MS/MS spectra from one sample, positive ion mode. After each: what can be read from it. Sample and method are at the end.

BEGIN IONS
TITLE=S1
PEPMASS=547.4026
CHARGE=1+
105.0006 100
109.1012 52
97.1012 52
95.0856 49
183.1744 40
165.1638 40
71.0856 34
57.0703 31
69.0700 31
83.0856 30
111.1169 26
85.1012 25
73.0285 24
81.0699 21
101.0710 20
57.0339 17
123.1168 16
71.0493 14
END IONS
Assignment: Ion C30H59O6S+, likely [M+H]+ of C30H58O6S; structure open. Retention 503 s.
Chance of each structure for C30H58O6S [M+H]+: CCCCCCCCCCC(O)COC(=O)CCSCCC(=O)OCC(O)CCCCCCCCCC (in silico), p=8% | O=C(CCSCCC(=O)OCCCCCCCCCCCCO)OCCCCCCCCCCCCO (in silico), p=3% | something else, p=89%

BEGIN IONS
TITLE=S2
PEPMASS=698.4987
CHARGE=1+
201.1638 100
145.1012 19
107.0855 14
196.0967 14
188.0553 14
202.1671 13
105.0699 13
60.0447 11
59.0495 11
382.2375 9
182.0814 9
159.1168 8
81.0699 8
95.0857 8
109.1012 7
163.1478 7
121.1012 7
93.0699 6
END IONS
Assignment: Best ion formula, uncertain: C42H68NO7+. Retention 506 s.

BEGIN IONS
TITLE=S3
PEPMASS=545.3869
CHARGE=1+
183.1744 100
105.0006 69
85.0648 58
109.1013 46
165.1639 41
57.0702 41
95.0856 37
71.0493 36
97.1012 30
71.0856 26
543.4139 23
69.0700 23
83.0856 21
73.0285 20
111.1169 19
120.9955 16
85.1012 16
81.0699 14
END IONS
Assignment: By mass alone: 165.1639 C12H21+, 109.1013 C8H13+, 97.1012 C7H13+, 95.0856 C7H11+, 85.0648 C5H9O+, 71.0856 C5H11+, 71.0493 C4H7O+, 57.0702 C4H9+. Formula candidates: C30H57O6S+ (score 0.79, explains 92%). Top candidate: [M+H]+ of C30H56O6S. Retention 506 s.

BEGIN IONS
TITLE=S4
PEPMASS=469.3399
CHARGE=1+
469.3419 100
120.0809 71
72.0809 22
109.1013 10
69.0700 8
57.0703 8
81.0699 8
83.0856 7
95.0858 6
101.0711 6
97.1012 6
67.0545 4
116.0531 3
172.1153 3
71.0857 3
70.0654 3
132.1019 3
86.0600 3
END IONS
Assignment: By mass alone: 120.0809 C8H10N+, 109.1013 C8H13+, 95.0858 C7H11+, 83.0856 C6H11+, 81.0699 C6H9+, 72.0809 C4H10N+, 69.0700 C5H9+, 57.0703 C4H9+. Possible markers: 120.0809 (phenylalanine immonium). Retention 508 s.

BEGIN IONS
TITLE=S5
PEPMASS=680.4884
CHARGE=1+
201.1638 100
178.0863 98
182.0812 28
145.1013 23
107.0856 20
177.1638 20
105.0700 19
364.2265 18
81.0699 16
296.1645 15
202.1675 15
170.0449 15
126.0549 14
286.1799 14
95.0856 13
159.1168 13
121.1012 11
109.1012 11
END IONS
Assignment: By mass alone: 170.0449 C7H8NO4+, 145.1013 C11H13+, 126.0549 C6H8NO2+, 121.1012 C9H13+, 107.0856 C8H11+, 105.0700 C8H9+, 95.0856 C7H11+, 81.0699 C6H9+. Formula candidates: C42H66NO6+ (score 0.71, explains 96%). Top candidate: [M+NH4]+ of C42H62O6. Retention 508 s.

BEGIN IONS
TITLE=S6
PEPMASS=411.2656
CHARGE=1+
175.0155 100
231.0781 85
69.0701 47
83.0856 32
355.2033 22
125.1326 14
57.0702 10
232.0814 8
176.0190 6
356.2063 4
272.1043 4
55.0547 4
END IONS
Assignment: Losses from the precursor: C4H8 to 355.2033. By mass alone: 125.1326 C9H17+, 83.0856 C6H11+, 69.0701 C5H9+, 57.0702 C4H9+. Formula candidates: C23H40O4P+ (score 0.30, explains 77%). Retention 511 s.

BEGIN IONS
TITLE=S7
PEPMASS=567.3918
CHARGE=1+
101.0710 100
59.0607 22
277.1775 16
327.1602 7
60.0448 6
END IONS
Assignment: By mass alone: 101.0710 C4H9N2O+, 60.0448 C2H6NO+, 59.0607 C2H7N2+. Retention 511 s.

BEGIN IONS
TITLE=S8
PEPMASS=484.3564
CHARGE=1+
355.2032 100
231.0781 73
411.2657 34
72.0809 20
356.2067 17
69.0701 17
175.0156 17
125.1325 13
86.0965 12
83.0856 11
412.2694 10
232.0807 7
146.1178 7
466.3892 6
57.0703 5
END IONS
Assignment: By mass alone: 146.1178 C7H16NO2+, 125.1325 C9H17+, 86.0965 C5H12N+, 83.0856 C6H11+, 72.0809 C4H10N+, 69.0701 C5H9+, 57.0703 C4H9+. Retention 513 s.

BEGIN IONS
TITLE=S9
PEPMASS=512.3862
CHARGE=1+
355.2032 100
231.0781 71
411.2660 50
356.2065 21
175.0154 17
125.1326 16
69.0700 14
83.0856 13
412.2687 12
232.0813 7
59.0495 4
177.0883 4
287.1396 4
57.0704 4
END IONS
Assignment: By mass alone: 125.1326 C9H17+, 83.0856 C6H11+, 69.0700 C5H9+. Formula candidates: C29H55NO4P+ (score 0.39, explains 72%). Retention 514 s.

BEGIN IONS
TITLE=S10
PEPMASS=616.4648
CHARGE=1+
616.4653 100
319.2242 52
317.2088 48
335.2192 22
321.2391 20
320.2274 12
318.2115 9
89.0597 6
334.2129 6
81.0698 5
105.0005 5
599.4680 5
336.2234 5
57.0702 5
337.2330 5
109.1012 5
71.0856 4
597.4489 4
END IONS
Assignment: By mass alone: 109.1012 C8H13+, 89.0597 C4H9O2+, 81.0698 C6H9+, 71.0856 C5H11+, 57.0702 C4H9+. Retention 519 s.

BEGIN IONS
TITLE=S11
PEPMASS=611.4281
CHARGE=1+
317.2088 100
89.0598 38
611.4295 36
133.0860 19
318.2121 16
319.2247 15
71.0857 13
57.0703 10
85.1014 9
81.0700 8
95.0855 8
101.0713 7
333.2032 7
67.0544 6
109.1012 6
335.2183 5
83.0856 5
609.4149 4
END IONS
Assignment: By mass alone: 133.0860 C6H13O3+, 101.0713 C4H9N2O+, 95.0855 C7H11+, 89.0598 C4H9O2+, 85.1014 C6H13+, 81.0700 C6H9+, 71.0857 C5H11+, 57.0703 C4H9+. Possible markers: 133.0860 (polyethylene glycol unit), 89.0598 (polyethylene glycol unit). Retention 519 s.

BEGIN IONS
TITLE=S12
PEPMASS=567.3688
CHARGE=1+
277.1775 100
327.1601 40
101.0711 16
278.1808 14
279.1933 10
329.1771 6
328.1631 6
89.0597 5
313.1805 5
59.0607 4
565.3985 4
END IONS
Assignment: By mass alone: 101.0711 C4H9N2O+, 89.0597 C4H9O2+. Retention 519 s.

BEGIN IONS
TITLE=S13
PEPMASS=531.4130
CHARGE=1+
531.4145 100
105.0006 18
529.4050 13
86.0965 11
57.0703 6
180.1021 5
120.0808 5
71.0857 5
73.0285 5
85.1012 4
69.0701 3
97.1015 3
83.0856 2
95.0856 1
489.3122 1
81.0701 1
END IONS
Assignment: By mass alone: 120.0808 C8H10N+, 97.1015 C7H13+, 86.0965 C5H12N+, 85.1012 C6H13+, 73.0285 C3H5O2+, 71.0857 C5H11+, 69.0701 C5H9+, 57.0703 C4H9+. Possible markers: 120.0808 (phenylalanine immonium), 86.0965 (leucine or isoleucine immonium). Retention 519 s.

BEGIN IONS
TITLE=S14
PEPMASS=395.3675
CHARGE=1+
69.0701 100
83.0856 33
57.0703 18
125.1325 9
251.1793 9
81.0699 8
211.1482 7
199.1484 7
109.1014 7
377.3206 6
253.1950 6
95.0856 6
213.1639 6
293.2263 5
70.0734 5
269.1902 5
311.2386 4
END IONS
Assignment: Ion C29H47+, likely [M+H-2H2O]+ of C29H50O2; structure open. Likely class: Steroids and steroid derivatives. Retention 524 s.

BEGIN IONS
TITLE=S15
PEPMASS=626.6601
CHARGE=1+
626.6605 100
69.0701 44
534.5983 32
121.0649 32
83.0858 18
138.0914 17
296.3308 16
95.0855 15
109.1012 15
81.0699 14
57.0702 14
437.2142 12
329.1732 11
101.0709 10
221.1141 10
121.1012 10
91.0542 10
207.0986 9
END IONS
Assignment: Best ion formula, uncertain: C44H84N+. Retention 524 s.
Chance of each structure for C44H85NO [M+H-H2O]+: N-[(Z)-docos-13-enyl]docos-13-enamide, CCCCCCCCC=CCCCCCCCCCCCCNC(=O)CCCCCCCCCCCC=CCCCCCCCC, p=14% | something else, p=86%

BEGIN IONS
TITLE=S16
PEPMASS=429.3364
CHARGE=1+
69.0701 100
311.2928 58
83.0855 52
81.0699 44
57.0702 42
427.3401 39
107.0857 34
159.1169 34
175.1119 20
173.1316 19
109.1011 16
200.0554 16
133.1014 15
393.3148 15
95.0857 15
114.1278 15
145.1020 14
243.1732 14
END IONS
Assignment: Losses from the precursor: 2 H2O to 393.3148. Tentatively Ergosterol peroxide, CC(C)C(C)C=CC(C)C1CCC2C1(C)CCC1C23C=CC2(CC(O)CCC12C)OO3 (C28H44O3, [M+H]+). Likely class: Steroids and steroid derivatives. Retention 526 s.
Chance of each structure for C28H44O3 [M+H]+: Ergosterol peroxide, CC(C)C(C)C=CC(C)C1CCC2C1(C)CCC1C23C=CC2(CC(O)CCC12C)OO3, p=52% | CC(C)C(C)C=CC(C)C1CCC2C3C4=CC5(CC(O)CCC5(C)C3CCC12C)OO4, p=14% | 3beta,5alpha-dihydroxyergosta-7,22-dien-6-one, CC(C)C(C)C=CC(C)C1CCC2C3=CC(=O)C4(O)CC(O)CCC4(C)C3CCC21C, p=10% | Sarocladione, CC1=CCCC2(C)C(CCC2C(C)C=CC(C)C(C)C)C(=O)C2CC(=O)CC(CC1)O2, p=6% | CC(C)C(C)C=CC(C)C1CCC2(C)C1CCC1C3(C)CCC(O)CC34C=CC12OO4, p=4% | something else, p=14%

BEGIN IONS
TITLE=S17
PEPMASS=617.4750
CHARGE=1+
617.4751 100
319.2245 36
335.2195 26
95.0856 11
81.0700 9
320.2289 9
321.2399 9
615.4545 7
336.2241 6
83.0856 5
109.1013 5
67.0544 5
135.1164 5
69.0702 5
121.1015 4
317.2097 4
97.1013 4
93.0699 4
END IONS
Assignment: By mass alone: 135.1164 C10H15+, 121.1015 C9H13+, 109.1013 C8H13+, 95.0856 C7H11+, 83.0856 C6H11+, 81.0700 C6H9+, 69.0702 C5H9+, 67.0544 C5H7+. Formula candidates: C36H66NaO6+ (score 0.08, explains 85%). Retention 534 s.

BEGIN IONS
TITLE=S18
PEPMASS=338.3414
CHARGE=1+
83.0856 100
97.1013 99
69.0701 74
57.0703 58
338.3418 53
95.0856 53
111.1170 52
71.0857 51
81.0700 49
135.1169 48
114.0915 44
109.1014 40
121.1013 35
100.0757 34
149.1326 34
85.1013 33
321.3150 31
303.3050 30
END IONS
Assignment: Losses from the precursor: NH3 to 321.3150, H2O + NH3 to 303.3050. Ion C22H44NO+, likely [M+H]+ of C22H43NO; structure open. Likely class: Fatty Acyls. Retention 534 s.

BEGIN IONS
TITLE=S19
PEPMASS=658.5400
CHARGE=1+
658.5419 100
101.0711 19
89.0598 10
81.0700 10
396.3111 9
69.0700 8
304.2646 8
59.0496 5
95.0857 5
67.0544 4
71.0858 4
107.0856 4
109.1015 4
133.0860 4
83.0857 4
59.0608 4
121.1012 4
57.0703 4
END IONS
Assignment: Best ion formula, uncertain: C39H73NNaO5+. This ion alone may not settle the call. Retention 537 s.

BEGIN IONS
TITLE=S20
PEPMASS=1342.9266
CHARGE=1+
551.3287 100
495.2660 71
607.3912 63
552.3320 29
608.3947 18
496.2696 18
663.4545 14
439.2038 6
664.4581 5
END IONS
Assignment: Best ion formula, uncertain: C84H130NO8P2+. This ion alone may not settle the call. Much of the strong signal is not assigned to this ion. Retention 542 s.

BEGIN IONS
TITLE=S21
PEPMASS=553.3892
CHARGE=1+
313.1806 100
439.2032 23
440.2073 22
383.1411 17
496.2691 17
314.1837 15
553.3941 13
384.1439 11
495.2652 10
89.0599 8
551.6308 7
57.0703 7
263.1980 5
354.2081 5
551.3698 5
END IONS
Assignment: The ion is C30H58NaO5S+. This ion alone may not settle the call. Retention 547 s.

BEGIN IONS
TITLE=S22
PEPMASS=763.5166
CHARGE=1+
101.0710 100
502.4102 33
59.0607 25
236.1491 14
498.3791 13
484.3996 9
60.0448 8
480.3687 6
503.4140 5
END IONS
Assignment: By mass alone: 101.0710 C4H9N2O+, 60.0448 C2H6NO+, 59.0607 C2H7N2+. Retention 549 s.

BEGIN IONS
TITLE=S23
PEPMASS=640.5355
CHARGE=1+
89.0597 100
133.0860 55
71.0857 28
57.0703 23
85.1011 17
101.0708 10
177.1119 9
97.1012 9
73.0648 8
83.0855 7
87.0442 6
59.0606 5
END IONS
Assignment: Tentatively CCCCCCCCCCCCCCCCCCOCCOCCOCCOCCOCCOCCOCCOCCO or a related isomer (C34H70O9, [M+NH4]+). Likely class: Organooxygen compounds. Retention 552 s.
Chance of each structure for C34H70O9 [M+NH4]+: CCCCCCCCCCCCCCCCCCOCCOCCOCCOCCOCCOCCOCCOCCO, p=62% | something else, p=38%

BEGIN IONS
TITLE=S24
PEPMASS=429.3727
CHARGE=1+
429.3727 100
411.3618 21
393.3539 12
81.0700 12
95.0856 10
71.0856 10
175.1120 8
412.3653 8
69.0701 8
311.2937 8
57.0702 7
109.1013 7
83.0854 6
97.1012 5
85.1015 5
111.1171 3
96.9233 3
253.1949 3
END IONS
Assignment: Losses from the precursor: H2O to 411.3618. Ion C29H49O2+, likely [M+H]+ of C29H48O2; structure open. Likely class: Steroids and steroid derivatives. Retention 555 s.
Chance of each structure for C29H48O2 [M+H]+: CCC(CCC(C)C1CCC2C3C(=O)C=C4CC(O)CCC4(C)C3CCC12C)C(C)C, p=22% | 6alpha-hydroxystigmast-4-en-3-one, CCC(CCC(C)C1CCC2C3CC(O)C4=CC(=O)CCC4(C)C3CCC12C)C(C)C, p=10% | CCC(CCC(C)C1CCC2C3C(C=O)=C4CC(O)CCC4(C)C3CCC12C)C(C)C, p=5% | something else, p=63%

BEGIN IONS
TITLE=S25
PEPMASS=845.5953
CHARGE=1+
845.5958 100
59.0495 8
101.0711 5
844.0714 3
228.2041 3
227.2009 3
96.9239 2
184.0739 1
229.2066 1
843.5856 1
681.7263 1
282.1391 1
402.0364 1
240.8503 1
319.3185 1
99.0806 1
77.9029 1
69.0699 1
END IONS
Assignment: By mass alone: 101.0711 C4H9N2O+, 99.0806 C6H11O+, 69.0699 C5H9+, 59.0495 C3H7O+. Retention 560 s.

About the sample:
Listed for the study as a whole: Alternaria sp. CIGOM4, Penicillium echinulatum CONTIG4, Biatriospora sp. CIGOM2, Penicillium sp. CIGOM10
Acquired on: Q Exactive Plus
Material: fungal solid rice culture extract
Extract: methanol-chloroform 1:1, defatted with hexane
Study: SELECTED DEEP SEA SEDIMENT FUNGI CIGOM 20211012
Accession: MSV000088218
